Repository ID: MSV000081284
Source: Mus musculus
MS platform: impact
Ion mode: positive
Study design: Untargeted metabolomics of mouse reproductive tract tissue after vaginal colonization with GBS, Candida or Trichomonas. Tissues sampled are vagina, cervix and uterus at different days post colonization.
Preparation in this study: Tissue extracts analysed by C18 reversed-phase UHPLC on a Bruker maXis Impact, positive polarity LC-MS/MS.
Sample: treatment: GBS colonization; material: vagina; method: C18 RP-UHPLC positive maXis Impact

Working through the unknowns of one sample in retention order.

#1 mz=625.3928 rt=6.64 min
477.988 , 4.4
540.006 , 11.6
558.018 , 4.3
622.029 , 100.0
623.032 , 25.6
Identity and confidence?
Best ion formula, uncertain: C34H57O10+. This spectrum alone may not be enough to confirm it. Some main peaks are unassigned, so the spectrum may be mixed.

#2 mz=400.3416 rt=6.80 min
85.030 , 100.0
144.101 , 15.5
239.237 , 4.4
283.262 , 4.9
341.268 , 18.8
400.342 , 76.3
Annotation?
The ion is C23H46NO4+. This scan alone may not settle the call.

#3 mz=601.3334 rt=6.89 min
155.010 , 12.0 (C3H8O5P+)
173.020 , 5.3
184.075 , 7.1
341.304 , 100.0 (C21H41O3+)
342.309 , 23.5
599.389 , 7.8
What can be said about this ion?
Probably LPI 18:0, C27H53O12P, as [M+H]+. This scan alone may not settle the call.

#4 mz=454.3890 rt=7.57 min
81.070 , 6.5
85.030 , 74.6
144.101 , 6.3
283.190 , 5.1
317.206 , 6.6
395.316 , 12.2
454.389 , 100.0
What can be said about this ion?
The ion is C27H52NO4+. This scan alone may not settle the call.

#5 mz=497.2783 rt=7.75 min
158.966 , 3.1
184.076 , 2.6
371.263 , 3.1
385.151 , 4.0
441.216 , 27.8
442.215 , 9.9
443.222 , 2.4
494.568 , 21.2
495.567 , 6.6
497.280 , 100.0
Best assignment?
Best ion formula, uncertain: C24H41N4O5S+. This scan alone may not settle the call.

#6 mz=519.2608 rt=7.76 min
184.072 , 2.9
251.047 , 2.7
307.111 , 5.9 (C15H19N2O3S+)
308.112 , 2.8
363.175 , 11.5
364.177 , 5.3
420.239 , 2.1
519.262 , 100.0 (C24H40N4NaO5S+ precursor)
Which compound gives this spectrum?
Tentatively Cc1c(C)c(S(=O)(=O)NC(N)=NCCCC(N)C(=O)OC(C)(C)C)c(C)c2c1OC(C)(C)CC2 (C24H40N4O5S, [M+Na]+). This ion alone may not settle the call.

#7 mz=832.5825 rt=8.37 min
86.098 , 9.7
146.981 , 49.6 (C2H5NaO4P+)
164.990 , 4.6
184.072 , 100.0
185.076 , 5.4
207.999 , 4.2 (C3H8NNaO6P+)
627.536 , 6.8 (C41H71O4+)
645.486 , 9.2
646.487 , 11.0
647.493 , 4.6
649.518 , 35.7
650.521 , 15.8
651.528 , 12.8
652.535 , 4.6
652.599 , 4.4
769.475 , 4.4
770.481 , 8.3
773.511 , 30.6 (C43H75NaO8P+)
774.516 , 16.6 (C43H76NaO8P+•)
775.524 , 12.8 (C43H77NaO8P+)
776.535 , 5.4
776.590 , 5.3 (C44H84NNaO6P+)
828.546 , 4.4
829.558 , 14.2
830.557 , 7.8
832.582 , 47.8 (C46H84NNaO8P+ precursor)
Which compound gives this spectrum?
Best ion formula, uncertain: C46H84NNaO8P+.

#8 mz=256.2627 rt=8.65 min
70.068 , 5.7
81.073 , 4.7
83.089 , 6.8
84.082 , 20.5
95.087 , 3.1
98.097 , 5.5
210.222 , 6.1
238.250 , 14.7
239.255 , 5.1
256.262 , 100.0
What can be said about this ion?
The ion is C16H34NO+. This scan alone may not settle the call.

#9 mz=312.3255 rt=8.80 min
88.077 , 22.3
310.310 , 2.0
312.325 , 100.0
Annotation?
The ion is C20H42NO+. This scan alone may not settle the call.

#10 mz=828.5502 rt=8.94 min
86.098 , 14.3
146.982 , 100.0 (C2H5NaO4P+)
164.991 , 8.8
184.072 , 60.7
341.302 , 6.7
489.236 , 6.1 (C25H39NaO6P+)
623.501 , 10.1
624.506 , 4.6
625.511 , 5.3
627.535 , 12.1
628.537 , 5.4
645.485 , 47.8
646.488 , 23.2
647.499 , 17.4
648.500 , 5.3
649.515 , 79.0
650.519 , 28.7
757.560 , 4.8
769.478 , 37.9 (C43H71NaO8P+)
770.482 , 21.2 (C43H72NaO8P+•)
771.493 , 12.1 (C43H73NaO8P+)
772.496 , 6.6
773.508 , 68.8
774.514 , 24.6
828.552 , 53.1 (C46H80NNaO8P+ precursor)
What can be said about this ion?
Best ion formula, uncertain: C46H80NNaO8P+.

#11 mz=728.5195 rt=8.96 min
86.096 , 11.4 (C5H12N+)
146.981 , 76.7 (C2H5NaO4P+)
164.993 , 7.6 (C2H7NaO5P+)
184.073 , 100.0
339.286 , 12.2 (C19H40NaO3+)
340.288 , 4.2
361.265 , 4.3
362.277 , 9.9
523.473 , 31.7 (C33H63O4+)
524.472 , 10.1
542.488 , 7.1
544.502 , 11.7
545.457 , 28.0
546.457 , 13.6
585.525 , 8.9
586.523 , 6.7
666.483 , 9.7
667.476 , 4.2
668.497 , 16.9 (C36H72NNaO6P+)
669.445 , 37.3 (C35H67NaO8P+)
669.497 , 10.7
670.448 , 17.9
725.526 , 4.0
726.544 , 7.2
728.519 , 56.3 (C38H76NNaO8P+ precursor)
What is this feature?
Best ion formula, uncertain: C38H76NNaO8P+. Likely class: Glycerophospholipids.

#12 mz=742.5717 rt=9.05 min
146.981 , 12.2
184.072 , 100.0
185.076 , 4.8
537.524 , 6.4 (C35H69O3+)
601.517 , 7.3 (C39H69O4+)
681.486 , 5.6
683.500 , 19.8 (C39H72O7P+)
684.502 , 7.9
740.556 , 4.9
742.571 , 17.0 (C42H81NO7P+ precursor)
What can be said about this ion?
Probably PC O-34:3, C42H80NO7P, as [M+H]+.

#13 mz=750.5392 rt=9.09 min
146.982 , 24.4
184.073 , 100.0
185.076 , 13.4
361.272 , 10.5 (C23H37O3+)
387.290 , 11.0 (C25H39O3+)
549.491 , 6.1
551.504 , 5.5 (C35H67O4+)
571.468 , 9.4
573.484 , 4.6
611.539 , 5.9 (C41H71O3+)
695.458 , 7.9
697.476 , 4.3
747.614 , 4.6
Best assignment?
Ion C43H77NO7P+, likely [M+H]+ of C43H76NO7P; structure open. Likely class: Glycerophospholipids.

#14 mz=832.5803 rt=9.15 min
86.098 , 18.0
146.981 , 100.0
164.993 , 8.0
184.073 , 83.8
185.076 , 6.9
339.289 , 6.5 (C21H39O3+)
341.305 , 4.1 (C21H41O3+)
489.236 , 6.3
625.518 , 15.1
626.523 , 5.4
627.534 , 12.1 (C41H71O4+)
628.536 , 4.5
647.499 , 81.7 (C36H72O7P+)
648.504 , 35.5
649.516 , 58.1
650.521 , 26.1
651.528 , 13.9
652.531 , 5.4
652.598 , 7.8
771.494 , 57.3
772.497 , 29.6
773.509 , 43.0 (C45H74O8P+)
774.511 , 24.7
774.571 , 9.9
775.525 , 8.6 (C45H76O8P+)
776.594 , 13.1 (C46H83NO6P+)
777.598 , 4.6
830.567 , 90.9
832.581 , 77.9 (C48H83NO8P+ precursor)
What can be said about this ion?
Best ion formula, uncertain: C48H83NO8P+. This scan alone may not settle the call.

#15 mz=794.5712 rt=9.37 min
86.098 , 6.7
146.981 , 39.6
184.073 , 100.0
185.076 , 7.9
577.519 , 4.8 (C37H69O4+)
599.503 , 6.6 (C39H67O4+)
605.553 , 10.0
606.555 , 18.5
607.559 , 5.9
621.492 , 4.5
651.536 , 31.4 (C43H71O4+)
652.538 , 17.5
653.548 , 15.3
654.555 , 7.5 (C39H77NO4P+)
655.572 , 6.5
723.495 , 6.8 (C41H72O8P+)
733.513 , 10.1 (C43H74O7P+)
734.519 , 5.0
735.528 , 5.5
756.550 , 4.2 (C42H79NO8P+)
782.565 , 11.6
783.568 , 6.5
792.585 , 8.9
Which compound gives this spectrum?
Best ion formula, uncertain: C45H81NO8P+.

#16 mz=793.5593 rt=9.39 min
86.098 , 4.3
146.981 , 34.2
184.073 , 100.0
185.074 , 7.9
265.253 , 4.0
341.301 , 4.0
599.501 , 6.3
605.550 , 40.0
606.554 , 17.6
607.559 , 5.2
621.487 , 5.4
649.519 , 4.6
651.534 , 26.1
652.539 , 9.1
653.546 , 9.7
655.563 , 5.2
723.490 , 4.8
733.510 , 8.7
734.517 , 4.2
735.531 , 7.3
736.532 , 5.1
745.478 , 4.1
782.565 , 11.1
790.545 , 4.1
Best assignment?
Best ion formula, uncertain: C45H79NO8P+. What was isolated is the M+1 isotope of that ion.
